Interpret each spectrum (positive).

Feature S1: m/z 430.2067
Dominant (> 40 %) | 165.0539 [C9H9O3+] / 167.0701 [C9H11O3+] / 184.1333 [C10H18NO2+] / 285.1115 [C17H17O4+] / 288.0151 / 303.1236 / 313.1077 / 317.1375 [C18H21O5+] / 321.1323 [C17H21O6+] / 331.1175 [C18H19O6+ (C2H13NO3 lost)] / 335.1510 / 349.1281 [C18H21O7+ (C2H11NO2 lost)] / 363.1437 [C19H23O7+ (CH9NO2 lost)] / 367.1741 [C19H27O7+ (CH5NO2 lost)] / 370.1644 / 380.1029 / 385.1870 / 394.2375 / 395.1684 [C20H27O8+ (H2O + NH3 lost)] / 398.1645 / 412.1779 / 413.1791 [C20H29O9+ (NH3 lost)]
Intermediate (10–40 %) | 114.0909 / 135.0439 [C8H7O2+] / 203.1424 [C14H19O+] / 208.1336 / 233.0795 [C13H13O4+] / 239.1077 / 243.2933 / 266.9930 / 287.1264 [C17H19O4+] / 301.1429 [C18H21O4+] / 319.1569 / 345.1328 [C19H21O6+ (CH11NO3 lost)] / 381.1537 [C19H25O8+ (CH7NO lost)] / 384.1822
Call: Tentative composition C20H32NO9+. Estimated probability 0.79. tR 402 s.

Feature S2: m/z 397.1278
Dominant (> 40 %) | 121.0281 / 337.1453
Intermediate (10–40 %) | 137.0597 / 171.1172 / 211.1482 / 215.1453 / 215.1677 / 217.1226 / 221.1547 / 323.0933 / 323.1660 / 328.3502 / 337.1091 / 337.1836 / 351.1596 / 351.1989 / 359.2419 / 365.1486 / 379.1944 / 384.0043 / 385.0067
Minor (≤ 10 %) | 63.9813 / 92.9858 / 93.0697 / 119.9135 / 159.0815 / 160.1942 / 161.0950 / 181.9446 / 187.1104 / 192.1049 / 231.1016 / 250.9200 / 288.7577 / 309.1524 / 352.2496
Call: Tentative composition C22H21O7+. tR 399 s.

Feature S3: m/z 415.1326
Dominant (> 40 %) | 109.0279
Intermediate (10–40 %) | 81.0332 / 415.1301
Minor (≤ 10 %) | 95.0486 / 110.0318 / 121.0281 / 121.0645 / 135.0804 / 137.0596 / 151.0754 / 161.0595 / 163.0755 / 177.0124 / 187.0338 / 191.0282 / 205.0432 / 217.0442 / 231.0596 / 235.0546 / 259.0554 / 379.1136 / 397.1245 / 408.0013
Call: By mass alone: 137.0596 C8H9O2+, 109.0279 C6H5O2+, 95.0486 C6H7O+, 81.0332 C5H5O+. tR 418 s.

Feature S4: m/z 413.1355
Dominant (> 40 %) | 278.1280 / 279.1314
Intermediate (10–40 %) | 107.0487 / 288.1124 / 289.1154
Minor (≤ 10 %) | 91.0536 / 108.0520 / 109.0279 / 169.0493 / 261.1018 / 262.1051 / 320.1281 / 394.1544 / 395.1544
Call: By mass alone: 169.0493 C8H9O4+, 109.0279 C6H5O2+, 107.0487 C7H7O+. tR 420 s.

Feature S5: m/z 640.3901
Dominant (> 40 %) | 89.0592 [C4H9O2+] / 121.0643 [C8H9O+] / 133.0853 [C6H13O3+] / 165.0904 [C10H13O2+]
Intermediate (10–40 %) | 209.1163 [C12H17O3+]
Minor (≤ 10 %) | 87.0435 [C4H7O2+] / 93.0695 [C7H9+] / 107.0698 [C4H11O3+] / 131.0698 [C6H11O3+] / 139.0753 [C8H11O2+] / 147.0798 [C10H11O+] / 149.0958 / 163.0746 / 177.1114 [C8H17O4+] / 191.1067 [C12H15O2+] / 333.0140
Call: [M+NH4]+ of C30H54O13, probably OCCOCCOCCOCCOCCOCCOCCOCCOCCOCCOCCOCCOc1ccccc1. Estimated probability 0.74. tR 398 s.
Chance of each structure for C30H54O13 [M+NH4]+: OCCOCCOCCOCCOCCOCCOCCOCCOCCOCCOCCOCCOc1ccccc1 (74%) | something else (26%)

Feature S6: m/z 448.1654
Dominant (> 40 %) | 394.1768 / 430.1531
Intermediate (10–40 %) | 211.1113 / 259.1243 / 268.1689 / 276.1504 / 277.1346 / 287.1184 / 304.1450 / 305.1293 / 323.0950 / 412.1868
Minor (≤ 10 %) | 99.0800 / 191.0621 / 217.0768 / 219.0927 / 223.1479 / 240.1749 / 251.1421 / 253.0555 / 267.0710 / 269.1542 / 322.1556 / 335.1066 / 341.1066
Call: Precursor loses H2O to 430.1531. By mass alone: 99.0800 C6H11O+. tR 415 s.

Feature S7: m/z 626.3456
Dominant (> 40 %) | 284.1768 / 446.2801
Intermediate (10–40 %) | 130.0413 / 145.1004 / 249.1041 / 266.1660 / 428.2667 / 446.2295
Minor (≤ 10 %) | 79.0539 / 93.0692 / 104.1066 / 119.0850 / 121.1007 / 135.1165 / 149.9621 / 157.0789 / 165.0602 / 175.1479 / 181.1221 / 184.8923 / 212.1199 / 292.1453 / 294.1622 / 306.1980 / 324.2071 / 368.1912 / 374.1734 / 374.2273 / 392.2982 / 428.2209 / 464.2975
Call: Precursor loses C6H12O6 to 446.2801. By mass alone: 145.1004 C11H13+, 135.1165 C10H15+, 121.1007 C9H13+, 119.0850 C9H11+, 93.0692 C7H9+, 79.0539 C6H7+. tR 421 s.

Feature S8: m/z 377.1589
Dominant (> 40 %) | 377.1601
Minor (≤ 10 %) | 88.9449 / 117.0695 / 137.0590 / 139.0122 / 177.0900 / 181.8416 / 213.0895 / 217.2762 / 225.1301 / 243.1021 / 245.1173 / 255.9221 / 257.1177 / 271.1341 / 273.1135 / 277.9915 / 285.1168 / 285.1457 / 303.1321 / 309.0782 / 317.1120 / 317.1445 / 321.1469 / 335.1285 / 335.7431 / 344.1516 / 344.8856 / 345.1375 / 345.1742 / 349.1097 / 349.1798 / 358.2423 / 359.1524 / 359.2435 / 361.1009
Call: Tentative composition C20H25O7+. tR 397 s.

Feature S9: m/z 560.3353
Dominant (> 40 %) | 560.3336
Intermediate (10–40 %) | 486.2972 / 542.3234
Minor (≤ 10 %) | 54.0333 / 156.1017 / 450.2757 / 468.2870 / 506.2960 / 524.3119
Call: Precursor loses H2O to 542.3234, 2 H2O to 524.3119. By mass alone: 156.1017 C8H14NO2+. Candidate ion formulas, none certain: C28H51NO8P+ (score 0.50, explains 90%); C33H47NNaO5+ (score 0.10, explains 90%). tR 414 s.

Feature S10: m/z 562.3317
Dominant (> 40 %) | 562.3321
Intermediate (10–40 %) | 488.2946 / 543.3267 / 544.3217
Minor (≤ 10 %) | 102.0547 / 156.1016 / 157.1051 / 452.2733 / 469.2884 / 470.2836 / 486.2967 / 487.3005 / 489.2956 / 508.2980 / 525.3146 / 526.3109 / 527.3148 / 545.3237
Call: Precursor loses 2 H2O to 526.3109. By mass alone: 156.1016 C8H14NO2+. tR 414 s.

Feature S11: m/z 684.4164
Dominant (> 40 %) | 89.0592 [C4H9O2+] / 121.0642 [C8H9O+] / 133.0854 [C6H13O3+] / 165.0905 [C10H13O2+]
Intermediate (10–40 %) | 87.0436 [C4H7O2+] / 147.0799 [C10H11O+] / 177.1114 [C8H17O4+]
Minor (≤ 10 %) | 93.0697 [C7H9+] / 107.0700 [C4H11O3+] / 117.0908 / 131.0703 [C6H11O3+] / 139.0750 [C8H11O2+] / 141.1570 / 149.0958 [C10H13O+] / 191.1064 [C12H15O2+] / 209.1176 / 684.4263
Call: [M+NH4]+ of C32H58O14; best candidate, uncertain: OCCOCCOCCOCCOCCOCCOCCOCCOCCOCCOCCOCCOCCOc1ccccc1. Estimated probability 0.59. tR 402 s.
Chance of each structure for C32H58O14 [M+NH4]+: OCCOCCOCCOCCOCCOCCOCCOCCOCCOCCOCCOCCOCCOc1ccccc1 (59%) | something else (41%)

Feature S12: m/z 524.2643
Dominant (> 40 %) | 524.2629 [precursor]
Intermediate (10–40 %) | 420.2525 [C27H34NO3+] / 436.2475 [C27H34NO4+ (C3H4O3 lost)]
Minor (≤ 10 %) | 394.2365 [C25H32NO3+] / 464.2425 [C28H34NO5+ (C2H4O2 lost)]
Call: Tentative composition C30H38NO7+. Estimated probability 0.69. tR 419 s.

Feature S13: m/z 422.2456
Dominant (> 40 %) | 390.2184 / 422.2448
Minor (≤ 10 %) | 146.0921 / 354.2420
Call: Precursor loses CH4O to 390.2184. By mass alone: 146.0921 C5H12N3O2+. tR 428 s.

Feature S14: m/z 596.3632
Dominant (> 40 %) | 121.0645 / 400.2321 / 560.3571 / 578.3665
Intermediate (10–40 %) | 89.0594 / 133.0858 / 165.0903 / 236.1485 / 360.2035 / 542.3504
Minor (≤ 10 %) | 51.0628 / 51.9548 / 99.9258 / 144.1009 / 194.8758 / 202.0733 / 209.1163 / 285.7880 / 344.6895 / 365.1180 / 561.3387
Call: The ion is C28H54NO12+. A better scan would help confirm this. tR 394 s.

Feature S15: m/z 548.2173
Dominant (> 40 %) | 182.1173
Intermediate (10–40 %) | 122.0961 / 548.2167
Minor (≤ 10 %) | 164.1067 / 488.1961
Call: Candidate ion formulas, none certain: C20H38NO16+ (score 0.78, explains 95%); C33H30N3O5+ (score 0.15, explains 95%). Assuming C20H38NO16+: fragment formulas: 488.1961 C18H34NO14+, 182.1173 C10H16NO2+, 164.1067 C10H14NO+, 122.0961 C8H12N+. tR 413 s.

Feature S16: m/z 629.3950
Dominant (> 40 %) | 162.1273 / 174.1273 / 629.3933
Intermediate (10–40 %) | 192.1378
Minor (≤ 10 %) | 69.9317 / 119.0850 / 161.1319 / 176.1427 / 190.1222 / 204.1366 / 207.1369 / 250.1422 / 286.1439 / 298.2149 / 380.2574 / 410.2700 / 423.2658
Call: By mass alone: 174.1273 C12H16N+, 162.1273 C11H16N+. Candidate ion formulas, none certain: C39H53N2O5+ (score 0.14, explains 89%). tR 426 s.

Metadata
Source given for the study: environmental samples
Mass spectrometer: LTQ Orbitrap Elite
Preparation in this study: Seawater dissolved organic matter extracted by PPL solid-phase extraction; DDA LC-MS/MS in positive mode on an LTQ Orbitrap Elite.
Material: seawater dissolved organic matter
Extract: PPL solid-phase extraction
Setting: coastal pier, diel sampling
Method: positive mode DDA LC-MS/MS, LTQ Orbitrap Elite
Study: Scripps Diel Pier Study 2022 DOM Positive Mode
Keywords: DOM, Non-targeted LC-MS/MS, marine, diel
